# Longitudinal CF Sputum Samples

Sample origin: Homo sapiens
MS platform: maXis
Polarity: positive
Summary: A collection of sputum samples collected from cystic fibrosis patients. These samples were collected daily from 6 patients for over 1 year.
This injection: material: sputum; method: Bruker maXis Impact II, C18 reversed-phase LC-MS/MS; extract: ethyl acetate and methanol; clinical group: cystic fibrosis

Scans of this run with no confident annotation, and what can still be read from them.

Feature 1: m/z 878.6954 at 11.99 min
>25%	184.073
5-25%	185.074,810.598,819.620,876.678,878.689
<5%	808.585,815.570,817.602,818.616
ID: C52H97NO7P+; most likely C52H96NO7P as [M+H]+. No structure assigned.
Peaks: m/z 878.689 precursor; m/z 819.620 C49H88O7P+ (loss of C3H9N)

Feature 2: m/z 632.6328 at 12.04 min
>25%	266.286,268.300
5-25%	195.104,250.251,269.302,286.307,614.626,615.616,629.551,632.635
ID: Best ion formula, uncertain: C42H82NO2+.
Peaks: m/z 632.635 precursor; m/z 614.626 C42H80NO+ (loss of H2O); m/z 286.307 C18H40NO+; m/z 268.300 C18H38N+; m/z 266.286 C18H36N+; m/z 250.251 C17H32N+

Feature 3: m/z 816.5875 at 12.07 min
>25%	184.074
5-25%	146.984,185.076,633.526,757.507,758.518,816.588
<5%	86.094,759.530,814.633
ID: Best ion formula, uncertain: C46H84NNaO7P+.
Peaks: m/z 816.588 precursor; m/z 759.530 C43H77NaO7P+ (loss of C3H7N); m/z 757.507 C43H75NaO7P+ (loss of C3H9N); m/z 146.984 C4H4O4P+

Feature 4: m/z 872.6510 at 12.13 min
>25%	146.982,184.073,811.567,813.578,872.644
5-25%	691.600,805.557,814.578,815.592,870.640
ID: Mass differences fit C3H9N to 813.578. No confident formula. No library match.

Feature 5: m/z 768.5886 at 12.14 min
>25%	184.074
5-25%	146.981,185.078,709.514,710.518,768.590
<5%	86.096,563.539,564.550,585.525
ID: Best ion formula, uncertain: C44H83NO7P+. This scan alone may not settle the call.
Peaks: m/z 768.590 precursor; m/z 709.514 C41H74O7P+ (loss of C3H9N); m/z 563.539 C37H71O3+

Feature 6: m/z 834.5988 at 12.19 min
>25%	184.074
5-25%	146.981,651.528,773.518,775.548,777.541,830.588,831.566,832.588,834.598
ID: C48H85NO8P+; most likely C48H84NO8P as [M+H]+. No structure assigned.
Peaks: m/z 834.598 precursor; m/z 777.541 C45H78O8P+ (loss of C3H7N)

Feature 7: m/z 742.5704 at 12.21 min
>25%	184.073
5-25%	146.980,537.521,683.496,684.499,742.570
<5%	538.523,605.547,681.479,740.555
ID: Likely the lipid PC O-34:3 (C42H80NO7P, [M+H]+).
Peaks: m/z 742.570 precursor; m/z 683.496 C39H72O7P+ (loss of C3H9N); m/z 537.521 C35H69O3+

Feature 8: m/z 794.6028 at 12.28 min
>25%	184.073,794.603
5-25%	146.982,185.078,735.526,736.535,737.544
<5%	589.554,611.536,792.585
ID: Tentatively the lipid PC O-38:5 (C46H84NO7P, [M+H]+). This scan alone may not settle the call.
Peaks: m/z 794.603 precursor; m/z 737.544 C43H78O7P+ (loss of C3H7N); m/z 735.526 C43H76O7P+ (loss of C3H9N); m/z 589.554 C39H73O3+

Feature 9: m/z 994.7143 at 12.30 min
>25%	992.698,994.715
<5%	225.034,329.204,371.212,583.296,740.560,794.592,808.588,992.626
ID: Composition C54H101NNaO13+; not identified further. This ion alone may not settle the call.

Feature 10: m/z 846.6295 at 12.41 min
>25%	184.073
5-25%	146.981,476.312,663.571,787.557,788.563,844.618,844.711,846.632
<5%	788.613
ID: Best ion formula, uncertain: C48H90NNaO7P+. This scan alone may not settle the call.
Peaks: m/z 846.632 precursor; m/z 787.557 C45H81NaO7P+ (loss of C3H9N); m/z 146.981 C2H5NaO4P+

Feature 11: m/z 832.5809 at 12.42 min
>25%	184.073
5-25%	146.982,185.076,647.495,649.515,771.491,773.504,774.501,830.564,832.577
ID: Likely the lipid PC 40:7 (C48H82NO8P, [M+H]+). This scan alone may not settle the call.
Peaks: m/z 832.577 precursor; m/z 774.501 C44H73NO8P+ (loss of C4H10); m/z 773.504 C45H74O8P+ (loss of C3H9N); m/z 647.495 C36H72O7P+ (loss of C12H11NO)

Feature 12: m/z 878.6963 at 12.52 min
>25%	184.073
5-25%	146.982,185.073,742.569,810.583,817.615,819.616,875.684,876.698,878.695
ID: Likely the lipid PC O-44:5 (C52H96NO7P, [M+H]+).
Peaks: m/z 878.695 precursor; m/z 742.569 C42H81NO7P+ (loss of C10H16)

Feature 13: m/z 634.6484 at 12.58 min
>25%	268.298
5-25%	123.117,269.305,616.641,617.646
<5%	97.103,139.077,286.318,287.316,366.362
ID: Best ion formula, uncertain: C42H84NO2+.
Chance of each structure for C42H83NO2 [M+H]+: N-[(2S,3R)-3-hydroxyoctadecan-2-yl]tetracos-15-enamide, CCCCCCCCC=CCCCCCCCCCCCCCC(=O)NC(C)C(O)CCCCCCCCCCCCCCC, p=0.18; CCCCCCCCC=CCCCCCCCCCCCCCC(=O)NCCCCCCCCCCCCCCCCCCO (in silico), p=0.10; other, p=0.72
Peaks: m/z 616.641 C42H82NO+ (loss of H2O); m/z 268.298 C18H38N+; m/z 123.117 C9H15+

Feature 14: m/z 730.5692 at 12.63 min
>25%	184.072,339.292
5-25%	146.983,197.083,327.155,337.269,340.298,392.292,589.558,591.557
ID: Best ion formula, uncertain: C41H81NO7P+.
Peaks: m/z 589.558 C39H73O3+ (loss of C2H8NO4P); m/z 327.155 C13H28O7P+; m/z 146.983 C4H4O4P+

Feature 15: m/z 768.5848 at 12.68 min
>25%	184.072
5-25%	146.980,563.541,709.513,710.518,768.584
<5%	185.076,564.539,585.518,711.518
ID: Best ion formula, uncertain: C44H83NO7P+. This scan alone may not settle the call.
Peaks: m/z 709.513 C41H74O7P+ (loss of C3H9N)

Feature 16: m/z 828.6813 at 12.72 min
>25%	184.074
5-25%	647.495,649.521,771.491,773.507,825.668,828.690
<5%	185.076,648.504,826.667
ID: C48H95NO7P+; most likely C48H94NO7P as [M+H]+. No structure assigned.
Peaks: m/z 828.690 precursor; m/z 649.521 C36H74O7P+ (loss of C12H21N); m/z 647.495 C36H72O7P+ (loss of C12H23N)

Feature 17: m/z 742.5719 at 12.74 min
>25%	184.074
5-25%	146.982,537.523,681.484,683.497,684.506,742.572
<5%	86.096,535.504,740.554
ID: Likely the lipid PC O-34:3 (C42H80NO7P, [M+H]+).
Peaks: m/z 742.572 precursor; m/z 683.497 C39H72O7P+ (loss of C3H9N); m/z 537.523 C35H69O3+

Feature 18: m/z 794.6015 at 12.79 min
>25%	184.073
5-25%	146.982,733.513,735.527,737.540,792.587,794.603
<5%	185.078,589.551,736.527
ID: Tentatively the lipid PC O-38:5 (C46H84NO7P, [M+H]+). This scan alone may not settle the call.
Peaks: m/z 794.603 precursor; m/z 737.540 C43H78O7P+ (loss of C3H7N); m/z 736.527 C42H75NO7P+ (loss of C4H10); m/z 735.527 C43H76O7P+ (loss of C3H9N)

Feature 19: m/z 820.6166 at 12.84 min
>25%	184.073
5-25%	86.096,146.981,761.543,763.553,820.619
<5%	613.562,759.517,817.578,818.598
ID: Likely the lipid PC O-40:6 (C48H86NO7P, [M+H]+). This scan alone may not settle the call.
Peaks: m/z 820.619 precursor; m/z 761.543 C45H78O7P+ (loss of C3H9N); m/z 86.096 C5H12N+

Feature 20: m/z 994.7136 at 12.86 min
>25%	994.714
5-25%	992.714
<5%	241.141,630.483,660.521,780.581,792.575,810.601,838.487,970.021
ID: Composition C54H101NNaO13+; not identified further. This ion alone may not settle the call.
Peaks: m/z 994.714 precursor; m/z 780.581 C41H82NO12+; m/z 241.141 C11H22NaO4+

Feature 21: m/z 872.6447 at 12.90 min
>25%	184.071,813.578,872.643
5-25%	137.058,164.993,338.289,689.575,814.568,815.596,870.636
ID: Best ion formula, uncertain: C52H91NO7P+. This scan alone may not settle the call.
Peaks: m/z 815.596 C49H84O7P+ (loss of C3H7N); m/z 814.568 C48H81NO7P+ (loss of C4H10); m/z 813.578 C49H82O7P+ (loss of C3H9N); m/z 137.058 C8H9O2+

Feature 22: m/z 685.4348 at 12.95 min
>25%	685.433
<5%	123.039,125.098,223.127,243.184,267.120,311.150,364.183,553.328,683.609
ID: Best ion formula, uncertain: C42H63NaO4P+. This scan alone may not settle the call.

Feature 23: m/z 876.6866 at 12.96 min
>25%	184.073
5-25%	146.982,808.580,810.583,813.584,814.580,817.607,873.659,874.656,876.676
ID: Best ion formula, uncertain: C52H95NO7P+.
Peaks: m/z 876.676 precursor; m/z 817.607 C49H86O7P+ (loss of C3H9N)

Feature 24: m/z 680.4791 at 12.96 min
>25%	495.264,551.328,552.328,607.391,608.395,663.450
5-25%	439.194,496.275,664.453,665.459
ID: [M+NH4]+ of C42H63O4P; probably Tris(2,4-di-tert-butylphenyl)phosphate, CC(C)(C)c1ccc(OP(=O)(Oc2ccc(C(C)(C)C)cc2C(C)(C)C)Oc2ccc(C(C)(C)C)cc2C(C)(C)C)c(C(C)(C)C)c1 or a near isomer.
Chance of each structure for C42H63O4P [M+NH4]+: Tris(2,4-di-tert-butylphenyl)phosphate, CC(C)(C)c1ccc(OP(=O)(Oc2ccc(C(C)(C)C)cc2C(C)(C)C)Oc2ccc(C(C)(C)C)cc2C(C)(C)C)c(C(C)(C)C)c1, p=0.43; other, p=0.57
Peaks: m/z 663.450 C42H64O4P+ (loss of NH3); m/z 607.391 C38H56O4P+ (loss of C4H11N); m/z 551.328 C34H48O4P+ (loss of C8H19N); m/z 495.264 C30H40O4P+ (loss of C12H27N)

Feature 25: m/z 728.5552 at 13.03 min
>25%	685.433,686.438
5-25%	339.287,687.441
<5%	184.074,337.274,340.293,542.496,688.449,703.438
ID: Best ion formula, uncertain: C41H79NO7P+. Much of the strong signal is not assigned to this ion.

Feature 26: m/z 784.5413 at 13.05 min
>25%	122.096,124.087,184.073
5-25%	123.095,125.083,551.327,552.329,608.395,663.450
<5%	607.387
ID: Tentatively the lipid PS O-37:4 (C43H78NO9P, [M+H]+).
Peaks: m/z 608.395 C30H59NO9P+ (loss of C13H20); m/z 552.329 C26H51NO9P+; m/z 122.096 C8H12N+

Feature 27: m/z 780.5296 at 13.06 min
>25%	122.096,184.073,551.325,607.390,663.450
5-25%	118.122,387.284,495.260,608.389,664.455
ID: Fragments with one fitting formula: 122.096 C8H12N+, 118.122 C6H16NO+. No confident formula. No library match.

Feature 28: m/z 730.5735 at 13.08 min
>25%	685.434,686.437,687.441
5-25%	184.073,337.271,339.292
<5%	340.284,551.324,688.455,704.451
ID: Composition C41H81NO7P+; not identified further. This scan alone may not settle the call. Much of the strong signal is not assigned to this ion.

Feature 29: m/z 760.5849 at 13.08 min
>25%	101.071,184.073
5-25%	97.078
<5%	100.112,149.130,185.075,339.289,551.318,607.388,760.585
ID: Tentatively the lipid PC 34:1 (C42H82NO8P, [M+H]+). This scan alone may not settle the call.

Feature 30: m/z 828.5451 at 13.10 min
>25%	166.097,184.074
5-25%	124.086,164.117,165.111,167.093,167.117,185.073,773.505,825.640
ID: Best ion formula, uncertain: C48H79NO8P+. This scan alone may not settle the call.
Peaks: m/z 773.505 C45H74O8P+ (loss of C3H5N); m/z 165.111 C7H17O4+
